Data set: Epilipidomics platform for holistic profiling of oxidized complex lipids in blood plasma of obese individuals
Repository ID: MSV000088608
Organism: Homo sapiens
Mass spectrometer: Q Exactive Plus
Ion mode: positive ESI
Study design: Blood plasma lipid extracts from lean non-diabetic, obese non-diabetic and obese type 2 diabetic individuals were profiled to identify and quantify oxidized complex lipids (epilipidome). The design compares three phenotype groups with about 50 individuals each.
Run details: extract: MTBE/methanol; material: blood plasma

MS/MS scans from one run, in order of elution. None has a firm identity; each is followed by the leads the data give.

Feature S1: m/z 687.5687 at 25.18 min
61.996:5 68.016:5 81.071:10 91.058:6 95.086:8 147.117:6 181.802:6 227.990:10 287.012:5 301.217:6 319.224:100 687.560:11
Ion formula probably C45H76NaO3+.

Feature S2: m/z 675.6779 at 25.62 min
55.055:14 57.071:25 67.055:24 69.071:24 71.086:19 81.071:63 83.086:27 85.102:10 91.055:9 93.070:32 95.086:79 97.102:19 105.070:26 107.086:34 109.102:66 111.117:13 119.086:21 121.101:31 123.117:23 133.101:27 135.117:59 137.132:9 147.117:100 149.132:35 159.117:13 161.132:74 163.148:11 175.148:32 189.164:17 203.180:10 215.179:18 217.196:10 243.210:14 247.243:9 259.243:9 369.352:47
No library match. No confident formula. Small ions: 123.117 C9H15+, 121.101 C9H13+, 119.086 C9H11+, 111.117 C8H15+, 109.102 C8H13+, 107.086 C8H11+, 105.070 C8H9+, 97.102 C7H13+, 95.086 C7H11+, 93.070 C7H9+, 85.102 C6H13+, 83.086 C6H11+, 81.071 C6H9+, 67.055 C5H7+.

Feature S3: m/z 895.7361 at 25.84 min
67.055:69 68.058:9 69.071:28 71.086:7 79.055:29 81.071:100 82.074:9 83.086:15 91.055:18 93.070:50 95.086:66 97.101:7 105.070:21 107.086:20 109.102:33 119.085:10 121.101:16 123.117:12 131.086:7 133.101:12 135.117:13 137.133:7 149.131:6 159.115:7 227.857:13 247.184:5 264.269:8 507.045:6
Ion formula probably C55H100NaO7+.
Assigned peaks: 67.055 C5H7+; 69.071 C5H9+; 71.086 C5H11+; 79.055 C6H7+; 81.071 C6H9+; 83.086 C6H11+; 91.055 C7H7+; 93.070 C7H9+; 95.086 C7H11+; 97.101 C7H13+; 105.070 C8H9+; 107.086 C8H11+; 109.102 C8H13+; 119.085 C9H11+; 121.101 C9H13+; 123.117 C9H15+; 131.086 C10H11+; 133.101 C10H13+; 135.117 C10H15+; 137.133 C10H17+

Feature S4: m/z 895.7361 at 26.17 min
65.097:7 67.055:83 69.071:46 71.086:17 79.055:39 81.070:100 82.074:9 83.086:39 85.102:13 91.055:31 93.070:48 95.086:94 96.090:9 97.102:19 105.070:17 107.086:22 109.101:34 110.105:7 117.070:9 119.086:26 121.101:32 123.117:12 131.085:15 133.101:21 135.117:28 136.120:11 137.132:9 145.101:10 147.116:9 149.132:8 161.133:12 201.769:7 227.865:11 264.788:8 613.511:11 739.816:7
Ion formula probably C55H100NaO7+.
Assigned peaks: 67.055 C5H7+; 69.071 C5H9+; 71.086 C5H11+; 79.055 C6H7+; 81.070 C6H9+; 83.086 C6H11+; 85.102 C6H13+; 91.055 C7H7+; 93.070 C7H9+; 95.086 C7H11+; 97.102 C7H13+; 105.070 C8H9+; 107.086 C8H11+; 109.101 C8H13+; 117.070 C9H9+; 119.086 C9H11+; 121.101 C9H13+; 123.117 C9H15+; 131.085 C10H11+; 133.101 C10H13+; 135.117 C10H15+; 137.132 C10H17+; 145.101 C11H13+; 149.132 C11H17+; 161.133 C12H17+
